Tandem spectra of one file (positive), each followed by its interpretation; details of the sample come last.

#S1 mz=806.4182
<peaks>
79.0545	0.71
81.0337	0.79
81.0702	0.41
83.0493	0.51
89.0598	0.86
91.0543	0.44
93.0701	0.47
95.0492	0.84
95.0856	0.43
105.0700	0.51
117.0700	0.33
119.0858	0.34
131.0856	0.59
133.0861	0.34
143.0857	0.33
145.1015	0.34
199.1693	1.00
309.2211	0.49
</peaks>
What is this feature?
Small ions: 145.1015 C11H13+, 143.0857 C11H11+, 131.0856 C10H11+, 119.0858 C9H11+, 117.0700 C9H9+, 105.0700 C8H9+, 95.0856 C7H11+, 95.0492 C6H7O+, 93.0701 C7H9+, 91.0543 C7H7+, 89.0598 C4H9O2+, 83.0493 C5H7O+, 81.0702 C6H9+, 81.0337 C5H5O+, 79.0545 C6H7+. Commonly read as 91.0543 (benzyl or tropylium), 89.0598 (polyethylene glycol unit), though other structures fit. Formula: undetermined. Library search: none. tR 6.1 min.

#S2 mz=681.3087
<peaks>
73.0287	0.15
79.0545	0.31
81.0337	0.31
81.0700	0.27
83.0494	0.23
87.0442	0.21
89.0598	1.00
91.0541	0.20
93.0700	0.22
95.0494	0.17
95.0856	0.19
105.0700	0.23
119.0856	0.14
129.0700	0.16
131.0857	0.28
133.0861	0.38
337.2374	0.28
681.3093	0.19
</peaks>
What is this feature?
Small ions: 131.0857 C10H11+, 129.0700 C10H9+, 119.0856 C9H11+, 105.0700 C8H9+, 95.0856 C7H11+, 95.0494 C6H7O+, 93.0700 C7H9+, 91.0541 C7H7+, 89.0598 C4H9O2+, 87.0442 C4H7O2+, 83.0494 C5H7O+, 81.0700 C6H9+, 81.0337 C5H5O+, 79.0545 C6H7+, 73.0287 C3H5O2+. Commonly read as 91.0541 (benzyl or tropylium), 89.0598 (polyethylene glycol unit), though other structures fit. Tentative formulas, best first: C27H54O17P+, score 0.27; C32H50NaO14+, score 0.15; C34H49O14+, score 0.12. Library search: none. tR 6.1 min.

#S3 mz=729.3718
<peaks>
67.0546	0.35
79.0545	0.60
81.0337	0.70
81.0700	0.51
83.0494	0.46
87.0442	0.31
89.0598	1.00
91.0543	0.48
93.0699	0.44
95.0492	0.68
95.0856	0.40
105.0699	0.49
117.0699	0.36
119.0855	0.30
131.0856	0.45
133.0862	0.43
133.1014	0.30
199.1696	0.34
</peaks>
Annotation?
Small ions: 131.0856 C10H11+, 119.0855 C9H11+, 117.0699 C9H9+, 105.0699 C8H9+, 95.0856 C7H11+, 95.0492 C6H7O+, 93.0699 C7H9+, 91.0543 C7H7+, 89.0598 C4H9O2+, 87.0442 C4H7O2+, 83.0494 C5H7O+, 81.0700 C6H9+, 81.0337 C5H5O+, 79.0545 C6H7+, 67.0546 C5H7+. Commonly read as 91.0543 (benzyl or tropylium), 89.0598 (polyethylene glycol unit), though other structures fit. Formula: undetermined. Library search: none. tR 6.1 min.

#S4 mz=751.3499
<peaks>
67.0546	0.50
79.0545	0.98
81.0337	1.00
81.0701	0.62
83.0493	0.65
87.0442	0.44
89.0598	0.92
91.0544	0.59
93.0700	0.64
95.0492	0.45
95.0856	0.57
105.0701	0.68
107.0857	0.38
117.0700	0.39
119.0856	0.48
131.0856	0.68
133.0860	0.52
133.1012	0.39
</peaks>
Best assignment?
Tentative formulas, best first: C42H55O10S+, score 0.60; C36H56NaO15+, score 0.16. If right, neutral C42H54O10S, [M+H]+. Assuming C42H55O10S+: fragment formulas: 131.0856 C10H11+, 119.0856 C9H11+, 117.0700 C9H9+, 107.0857 C8H11+, 105.0701 C8H9+, 95.0856 C7H11+, 95.0492 C6H7O+, 93.0700 C7H9+, 91.0544 C7H7+, 87.0442 C4H7O2+, 83.0493 C5H7O+, 81.0701 C6H9+, 81.0337 C5H5O+, 79.0545 C6H7+, 67.0546 C5H7+. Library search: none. tR 6.1 min.

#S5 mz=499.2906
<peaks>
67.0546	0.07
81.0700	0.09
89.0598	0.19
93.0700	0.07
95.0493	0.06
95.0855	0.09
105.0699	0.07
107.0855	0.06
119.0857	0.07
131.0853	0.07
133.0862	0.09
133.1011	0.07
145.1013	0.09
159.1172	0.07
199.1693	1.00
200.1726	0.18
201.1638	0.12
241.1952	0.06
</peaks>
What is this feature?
Small ions: 159.1172 C12H15+, 145.1013 C11H13+, 131.0853 C10H11+, 119.0857 C9H11+, 107.0855 C8H11+, 105.0699 C8H9+, 95.0855 C7H11+, 95.0493 C6H7O+, 93.0700 C7H9+, 89.0598 C4H9O2+, 81.0700 C6H9+, 67.0546 C5H7+. Commonly read as 89.0598 (polyethylene glycol unit), though other structures fit. Tentative formulas, best first: C26H43O9+, score 0.45. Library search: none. tR 6.1 min.

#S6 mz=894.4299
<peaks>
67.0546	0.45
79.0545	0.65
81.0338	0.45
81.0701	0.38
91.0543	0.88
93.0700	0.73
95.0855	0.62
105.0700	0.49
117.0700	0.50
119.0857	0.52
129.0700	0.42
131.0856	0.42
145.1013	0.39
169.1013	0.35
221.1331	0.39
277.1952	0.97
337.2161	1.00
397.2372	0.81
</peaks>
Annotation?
Small ions: 169.1013 C13H13+, 145.1013 C11H13+, 131.0856 C10H11+, 129.0700 C10H9+, 119.0857 C9H11+, 117.0700 C9H9+, 105.0700 C8H9+, 95.0855 C7H11+, 93.0700 C7H9+, 91.0543 C7H7+, 81.0701 C6H9+, 81.0338 C5H5O+, 79.0545 C6H7+, 67.0546 C5H7+. Commonly read as 91.0543 (benzyl or tropylium), though other structures fit. Formula: undetermined. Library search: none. tR 6.1 min.

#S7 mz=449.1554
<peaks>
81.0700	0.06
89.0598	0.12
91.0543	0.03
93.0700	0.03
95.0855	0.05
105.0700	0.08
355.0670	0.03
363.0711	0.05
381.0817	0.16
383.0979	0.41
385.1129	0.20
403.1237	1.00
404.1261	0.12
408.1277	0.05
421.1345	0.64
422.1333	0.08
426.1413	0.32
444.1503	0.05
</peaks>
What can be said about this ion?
Small ions: 105.0700 C8H9+, 95.0855 C7H11+, 89.0598 C4H9O2+, 81.0700 C6H9+. Formula: undetermined. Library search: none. tR 6.1 min.

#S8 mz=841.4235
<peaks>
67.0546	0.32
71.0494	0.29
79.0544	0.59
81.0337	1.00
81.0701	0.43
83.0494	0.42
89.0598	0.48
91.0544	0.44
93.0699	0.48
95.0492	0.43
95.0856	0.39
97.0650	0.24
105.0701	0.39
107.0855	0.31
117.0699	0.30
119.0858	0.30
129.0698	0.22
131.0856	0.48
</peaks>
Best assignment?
Small ions: 131.0856 C10H11+, 129.0698 C10H9+, 119.0858 C9H11+, 117.0699 C9H9+, 107.0855 C8H11+, 105.0701 C8H9+, 97.0650 C6H9O+, 95.0856 C7H11+, 95.0492 C6H7O+, 93.0699 C7H9+, 91.0544 C7H7+, 89.0598 C4H9O2+, 83.0494 C5H7O+, 81.0701 C6H9+, 81.0337 C5H5O+, 79.0544 C6H7+, 71.0494 C4H7O+, 67.0546 C5H7+. Commonly read as 91.0544 (benzyl or tropylium), 89.0598 (polyethylene glycol unit), though other structures fit. Formula: undetermined. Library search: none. tR 6.1 min.

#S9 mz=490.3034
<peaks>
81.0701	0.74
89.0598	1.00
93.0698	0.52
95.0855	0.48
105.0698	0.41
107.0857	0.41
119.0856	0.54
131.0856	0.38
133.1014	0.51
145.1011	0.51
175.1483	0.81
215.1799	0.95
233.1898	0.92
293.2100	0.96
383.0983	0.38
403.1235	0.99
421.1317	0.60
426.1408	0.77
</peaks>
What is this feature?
Small ions: 145.1011 C11H13+, 131.0856 C10H11+, 119.0856 C9H11+, 107.0857 C8H11+, 105.0698 C8H9+, 95.0855 C7H11+, 93.0698 C7H9+, 89.0598 C4H9O2+, 81.0701 C6H9+. Commonly read as 89.0598 (polyethylene glycol unit), though other structures fit. Formula: undetermined. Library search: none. tR 6.1 min.

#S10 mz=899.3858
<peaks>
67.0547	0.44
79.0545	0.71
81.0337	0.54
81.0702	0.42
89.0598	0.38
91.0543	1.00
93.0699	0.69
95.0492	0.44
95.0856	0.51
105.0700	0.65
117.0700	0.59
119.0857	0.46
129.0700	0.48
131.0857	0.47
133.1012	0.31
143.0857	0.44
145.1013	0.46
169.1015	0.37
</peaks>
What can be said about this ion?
Small ions: 169.1015 C13H13+, 145.1013 C11H13+, 143.0857 C11H11+, 131.0857 C10H11+, 129.0700 C10H9+, 119.0857 C9H11+, 117.0700 C9H9+, 105.0700 C8H9+, 95.0856 C7H11+, 95.0492 C6H7O+, 93.0699 C7H9+, 91.0543 C7H7+, 89.0598 C4H9O2+, 81.0702 C6H9+, 81.0337 C5H5O+, 79.0545 C6H7+, 67.0547 C5H7+. Commonly read as 91.0543 (benzyl or tropylium), 89.0598 (polyethylene glycol unit), though other structures fit. Formula: undetermined. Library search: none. tR 6.1 min.

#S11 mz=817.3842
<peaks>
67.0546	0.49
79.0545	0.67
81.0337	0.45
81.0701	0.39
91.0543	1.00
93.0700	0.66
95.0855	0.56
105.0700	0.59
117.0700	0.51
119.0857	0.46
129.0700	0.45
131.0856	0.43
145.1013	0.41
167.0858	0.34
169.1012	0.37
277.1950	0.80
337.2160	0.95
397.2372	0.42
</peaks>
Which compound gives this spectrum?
Small ions: 169.1012 C13H13+, 145.1013 C11H13+, 131.0856 C10H11+, 129.0700 C10H9+, 119.0857 C9H11+, 117.0700 C9H9+, 105.0700 C8H9+, 95.0855 C7H11+, 93.0700 C7H9+, 91.0543 C7H7+, 81.0701 C6H9+, 81.0337 C5H5O+, 79.0545 C6H7+, 67.0546 C5H7+. Commonly read as 91.0543 (benzyl or tropylium), though other structures fit. Formula: undetermined. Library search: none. tR 6.1 min.

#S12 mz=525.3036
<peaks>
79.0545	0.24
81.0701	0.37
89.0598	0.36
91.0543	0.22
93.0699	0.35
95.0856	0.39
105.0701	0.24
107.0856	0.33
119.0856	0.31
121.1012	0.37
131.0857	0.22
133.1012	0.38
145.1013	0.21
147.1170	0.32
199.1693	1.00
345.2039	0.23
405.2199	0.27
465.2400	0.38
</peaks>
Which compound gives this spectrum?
Small ions: 147.1170 C11H15+, 145.1013 C11H13+, 131.0857 C10H11+, 121.1012 C9H13+, 119.0856 C9H11+, 107.0856 C8H11+, 105.0701 C8H9+, 95.0856 C7H11+, 93.0699 C7H9+, 91.0543 C7H7+, 89.0598 C4H9O2+, 81.0701 C6H9+, 79.0545 C6H7+. Commonly read as 91.0543 (benzyl or tropylium), 89.0598 (polyethylene glycol unit), though other structures fit. Formula: undetermined. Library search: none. tR 6.2 min.

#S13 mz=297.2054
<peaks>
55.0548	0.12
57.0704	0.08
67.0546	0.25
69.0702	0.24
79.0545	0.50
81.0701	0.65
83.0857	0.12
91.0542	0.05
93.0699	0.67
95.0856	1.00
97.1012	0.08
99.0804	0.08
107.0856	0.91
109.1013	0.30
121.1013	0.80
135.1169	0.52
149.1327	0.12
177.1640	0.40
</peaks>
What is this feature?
Tentative formulas, best first: C17H29O4+, score 0.86. Assuming C17H29O4+: fragments: 177.1640 C13H21+, 149.1327 C11H17+, 135.1169 C10H15+, 121.1013 C9H13+, 109.1013 C8H13+, 107.0856 C8H11+, 99.0804 C6H11O+, 97.1012 C7H13+, 95.0856 C7H11+, 93.0699 C7H9+, 91.0542 C7H7+, 83.0857 C6H11+, 81.0701 C6H9+, 79.0545 C6H7+, 69.0702 C5H9+, 67.0546 C5H7+, 57.0704 C4H9+, 55.0548 C4H7+. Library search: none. tR 6.2 min.

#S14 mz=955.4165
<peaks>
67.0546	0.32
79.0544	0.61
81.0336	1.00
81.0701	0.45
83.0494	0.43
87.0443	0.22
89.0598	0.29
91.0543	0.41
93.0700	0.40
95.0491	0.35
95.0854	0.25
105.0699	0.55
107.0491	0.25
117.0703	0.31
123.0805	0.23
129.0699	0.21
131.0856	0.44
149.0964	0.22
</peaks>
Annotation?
Small ions: 149.0964 C10H13O+, 131.0856 C10H11+, 129.0699 C10H9+, 123.0805 C8H11O+, 117.0703 C9H9+, 107.0491 C7H7O+, 105.0699 C8H9+, 95.0854 C7H11+, 95.0491 C6H7O+, 93.0700 C7H9+, 91.0543 C7H7+, 89.0598 C4H9O2+, 87.0443 C4H7O2+, 83.0494 C5H7O+, 81.0701 C6H9+, 81.0336 C5H5O+, 79.0544 C6H7+, 67.0546 C5H7+. Commonly read as 91.0543 (benzyl or tropylium), 89.0598 (polyethylene glycol unit), though other structures fit. Formula: undetermined. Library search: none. tR 6.2 min.

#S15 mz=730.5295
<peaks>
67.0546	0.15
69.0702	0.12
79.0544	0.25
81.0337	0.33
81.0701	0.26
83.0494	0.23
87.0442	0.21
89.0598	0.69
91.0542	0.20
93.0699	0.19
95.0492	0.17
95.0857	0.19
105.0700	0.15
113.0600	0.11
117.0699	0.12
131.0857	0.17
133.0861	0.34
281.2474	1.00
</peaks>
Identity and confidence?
Ion formula probably C36H76NO13+. Another ion of the same compound would help confirm this. Confidence 0.57. tR 6.2 min.
Peaks:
- m/z 281.2474 C18H33O2+
- m/z 131.0857 C10H11+
- m/z 117.0699 C9H9+
- m/z 113.0600 C6H9O2+
- m/z 105.0700 C8H9+
- m/z 95.0857 C7H11+
- m/z 95.0492 C6H7O+
- m/z 93.0699 C7H9+
- m/z 91.0542 C7H7+
- m/z 89.0598 C4H9O2+
- m/z 87.0442 C4H7O2+
- m/z 83.0494 C5H7O+
- m/z 81.0701 C6H9+
- m/z 81.0337 C5H5O+
- m/z 79.0544 C6H7+
- m/z 69.0702 C5H9+
- m/z 67.0546 C5H7+

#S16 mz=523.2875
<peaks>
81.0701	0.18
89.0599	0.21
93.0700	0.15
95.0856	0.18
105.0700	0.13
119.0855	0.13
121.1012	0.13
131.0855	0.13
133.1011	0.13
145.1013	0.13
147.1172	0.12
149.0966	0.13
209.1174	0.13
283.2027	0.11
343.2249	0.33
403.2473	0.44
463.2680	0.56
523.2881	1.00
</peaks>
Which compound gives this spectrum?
Likely formula C26H44O9 ([M+Na]+, ion C26H44NaO9+). Confidence 0.87. tR 6.2 min.
Peaks:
- m/z 523.2881 precursor
- m/z 463.2680 C24H40NaO7+
- m/z 403.2473 C24H35O5+
- m/z 343.2249 C20H32NaO3+
- m/z 283.2027 C18H28NaO+
- m/z 209.1174 C12H17O3+
- m/z 149.0966 C10H13O+
- m/z 147.1172 C11H15+
- m/z 145.1013 C11H13+
- m/z 131.0855 C10H11+
- m/z 121.1012 C9H13+
- m/z 119.0855 C9H11+
- m/z 105.0700 C8H9+
- m/z 95.0856 C7H11+
- m/z 93.0700 C7H9+
- m/z 89.0599 C4H9O2+
- m/z 81.0701 C6H9+

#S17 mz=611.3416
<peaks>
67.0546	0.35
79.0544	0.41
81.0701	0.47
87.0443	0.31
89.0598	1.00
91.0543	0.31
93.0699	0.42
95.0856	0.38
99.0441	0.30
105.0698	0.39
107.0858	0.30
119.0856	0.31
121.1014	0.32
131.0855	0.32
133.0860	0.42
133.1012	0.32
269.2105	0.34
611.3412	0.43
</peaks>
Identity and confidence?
Tentative formulas, best first: C32H51O11+, score 0.80. Assuming C32H51O11+: peaks explained: 269.2105 C16H29O3+, 131.0855 C10H11+, 121.1014 C9H13+, 119.0856 C9H11+, 107.0858 C8H11+, 105.0698 C8H9+, 99.0441 C5H7O2+, 95.0856 C7H11+, 93.0699 C7H9+, 91.0543 C7H7+, 89.0598 C4H9O2+, 87.0443 C4H7O2+, 81.0701 C6H9+, 79.0544 C6H7+, 67.0546 C5H7+. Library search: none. tR 6.2 min.

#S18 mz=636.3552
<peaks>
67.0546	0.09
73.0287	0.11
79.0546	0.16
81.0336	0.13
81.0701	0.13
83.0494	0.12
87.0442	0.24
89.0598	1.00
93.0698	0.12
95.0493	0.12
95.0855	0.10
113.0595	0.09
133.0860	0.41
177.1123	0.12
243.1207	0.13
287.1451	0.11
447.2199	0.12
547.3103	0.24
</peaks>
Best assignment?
Ion formula probably C28H55NNaO13+. Another ion of the same compound would help confirm this. Confidence 0.77. tR 6.2 min.
Peaks:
- m/z 447.2199 C19H36NaO10+
- m/z 243.1207 C10H20NaO5+
- m/z 113.0595 C6H9O2+
- m/z 95.0855 C7H11+
- m/z 95.0493 C6H7O+
- m/z 93.0698 C7H9+
- m/z 89.0598 C4H9O2+
- m/z 87.0442 C4H7O2+
- m/z 83.0494 C5H7O+
- m/z 81.0701 C6H9+
- m/z 81.0336 C5H5O+
- m/z 79.0546 C6H7+
- m/z 73.0287 C3H5O2+
- m/z 67.0546 C5H7+

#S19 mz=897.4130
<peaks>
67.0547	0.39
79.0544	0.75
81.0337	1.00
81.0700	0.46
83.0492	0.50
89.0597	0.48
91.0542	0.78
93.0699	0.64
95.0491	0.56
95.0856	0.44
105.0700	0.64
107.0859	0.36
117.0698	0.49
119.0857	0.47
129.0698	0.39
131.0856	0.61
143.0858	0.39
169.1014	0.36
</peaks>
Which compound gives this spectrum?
Small ions: 169.1014 C13H13+, 143.0858 C11H11+, 131.0856 C10H11+, 129.0698 C10H9+, 119.0857 C9H11+, 117.0698 C9H9+, 107.0859 C8H11+, 105.0700 C8H9+, 95.0856 C7H11+, 95.0491 C6H7O+, 93.0699 C7H9+, 91.0542 C7H7+, 89.0597 C4H9O2+, 83.0492 C5H7O+, 81.0700 C6H9+, 81.0337 C5H5O+, 79.0544 C6H7+, 67.0547 C5H7+. Commonly read as 91.0542 (benzyl or tropylium), 89.0597 (polyethylene glycol unit), though other structures fit. Formula: undetermined. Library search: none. tR 6.2 min.

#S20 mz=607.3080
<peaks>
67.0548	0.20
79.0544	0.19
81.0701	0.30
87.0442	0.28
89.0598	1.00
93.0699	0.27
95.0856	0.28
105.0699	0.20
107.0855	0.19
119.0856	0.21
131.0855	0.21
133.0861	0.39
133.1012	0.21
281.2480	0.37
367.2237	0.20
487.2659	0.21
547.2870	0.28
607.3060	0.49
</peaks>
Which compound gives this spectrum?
Mass differences fit C2H4O2 to 547.2870. Small ions: 131.0855 C10H11+, 119.0856 C9H11+, 107.0855 C8H11+, 105.0699 C8H9+, 95.0856 C7H11+, 93.0699 C7H9+, 89.0598 C4H9O2+, 87.0442 C4H7O2+, 81.0701 C6H9+, 79.0544 C6H7+, 67.0548 C5H7+. Commonly read as 89.0598 (polyethylene glycol unit), though other structures fit. Tentative formulas, best first: C30H48NaO11+, score 0.31. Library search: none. tR 6.2 min.

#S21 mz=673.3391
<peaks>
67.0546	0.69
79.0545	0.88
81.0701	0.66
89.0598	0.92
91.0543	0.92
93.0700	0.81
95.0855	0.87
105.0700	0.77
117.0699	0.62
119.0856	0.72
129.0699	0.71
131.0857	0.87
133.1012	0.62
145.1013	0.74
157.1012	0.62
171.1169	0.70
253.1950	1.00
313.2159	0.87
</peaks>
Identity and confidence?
Small ions: 171.1169 C13H15+, 157.1012 C12H13+, 145.1013 C11H13+, 131.0857 C10H11+, 129.0699 C10H9+, 119.0856 C9H11+, 117.0699 C9H9+, 105.0700 C8H9+, 95.0855 C7H11+, 93.0700 C7H9+, 91.0543 C7H7+, 89.0598 C4H9O2+, 81.0701 C6H9+, 79.0545 C6H7+, 67.0546 C5H7+. Commonly read as 91.0543 (benzyl or tropylium), 89.0598 (polyethylene glycol unit), though other structures fit. Tentative formulas, best first: C31H54NaO14+, score 0.14. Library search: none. tR 6.2 min.

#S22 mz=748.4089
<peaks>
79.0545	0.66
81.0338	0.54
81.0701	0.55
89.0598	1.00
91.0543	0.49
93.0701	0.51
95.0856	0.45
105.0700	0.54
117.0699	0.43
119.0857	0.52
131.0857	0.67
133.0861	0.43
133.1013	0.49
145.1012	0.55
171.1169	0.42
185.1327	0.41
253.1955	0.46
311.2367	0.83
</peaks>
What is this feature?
Likely formula C36H58O15 ([M+NH4]+, ion C36H62NO15+). Confidence 0.79. tR 6.2 min.
Peaks:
- m/z 311.2367 C22H31O+
- m/z 253.1955 C19H25+
- m/z 185.1327 C14H17+
- m/z 171.1169 C13H15+
- m/z 145.1012 C11H13+
- m/z 131.0857 C10H11+
- m/z 119.0857 C9H11+
- m/z 117.0699 C9H9+
- m/z 105.0700 C8H9+
- m/z 95.0856 C7H11+
- m/z 93.0701 C7H9+
- m/z 91.0543 C7H7+
- m/z 89.0598 C4H9O2+
- m/z 81.0701 C6H9+
- m/z 81.0338 C5H5O+
- m/z 79.0545 C6H7+

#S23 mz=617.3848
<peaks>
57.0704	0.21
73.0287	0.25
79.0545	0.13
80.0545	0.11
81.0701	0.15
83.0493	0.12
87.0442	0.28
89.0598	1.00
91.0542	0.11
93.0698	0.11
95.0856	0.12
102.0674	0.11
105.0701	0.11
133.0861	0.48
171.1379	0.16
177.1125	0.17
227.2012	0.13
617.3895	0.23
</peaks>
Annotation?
Small ions: 171.1379 C10H19O2+, 105.0701 C8H9+, 95.0856 C7H11+, 93.0698 C7H9+, 91.0542 C7H7+, 89.0598 C4H9O2+, 87.0442 C4H7O2+, 83.0493 C5H7O+, 81.0701 C6H9+, 79.0545 C6H7+, 73.0287 C3H5O2+, 57.0704 C4H9+. Commonly read as 89.0598 (polyethylene glycol unit), though other structures fit. Formula: undetermined. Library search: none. tR 6.2 min.

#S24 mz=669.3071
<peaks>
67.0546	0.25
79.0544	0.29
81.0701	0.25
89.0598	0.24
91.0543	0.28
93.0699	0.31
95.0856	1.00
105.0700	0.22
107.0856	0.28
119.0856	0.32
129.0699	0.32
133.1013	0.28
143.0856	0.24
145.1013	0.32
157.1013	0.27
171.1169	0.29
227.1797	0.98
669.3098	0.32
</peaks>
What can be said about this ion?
Small ions: 171.1169 C13H15+, 157.1013 C12H13+, 145.1013 C11H13+, 143.0856 C11H11+, 129.0699 C10H9+, 119.0856 C9H11+, 107.0856 C8H11+, 105.0700 C8H9+, 95.0856 C7H11+, 93.0699 C7H9+, 91.0543 C7H7+, 89.0598 C4H9O2+, 81.0701 C6H9+, 79.0544 C6H7+, 67.0546 C5H7+. Commonly read as 91.0543 (benzyl or tropylium), 89.0598 (polyethylene glycol unit), though other structures fit. Tentative formulas, best first: C40H45O9+, score 0.09. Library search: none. tR 6.2 min.

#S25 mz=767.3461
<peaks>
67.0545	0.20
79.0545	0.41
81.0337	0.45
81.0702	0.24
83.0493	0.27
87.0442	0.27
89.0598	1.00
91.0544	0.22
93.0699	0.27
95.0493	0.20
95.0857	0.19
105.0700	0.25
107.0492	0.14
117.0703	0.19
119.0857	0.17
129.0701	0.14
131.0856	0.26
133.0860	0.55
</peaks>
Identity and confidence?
Small ions: 131.0856 C10H11+, 129.0701 C10H9+, 119.0857 C9H11+, 117.0703 C9H9+, 107.0492 C7H7O+, 105.0700 C8H9+, 95.0857 C7H11+, 95.0493 C6H7O+, 93.0699 C7H9+, 91.0544 C7H7+, 89.0598 C4H9O2+, 87.0442 C4H7O2+, 83.0493 C5H7O+, 81.0702 C6H9+, 81.0337 C5H5O+, 79.0545 C6H7+, 67.0545 C5H7+. Commonly read as 91.0544 (benzyl or tropylium), 89.0598 (polyethylene glycol unit), though other structures fit. Formula: undetermined. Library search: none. tR 6.2 min.

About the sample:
Source: Homo sapiens
Acquired on: Q Exactive
Preparation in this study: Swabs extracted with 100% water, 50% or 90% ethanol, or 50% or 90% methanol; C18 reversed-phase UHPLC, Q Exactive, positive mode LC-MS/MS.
Sample: swab type: S1; extract: 90% methanol; method: C18 RP-UHPLC Q Exactive positive; material: feces
Project: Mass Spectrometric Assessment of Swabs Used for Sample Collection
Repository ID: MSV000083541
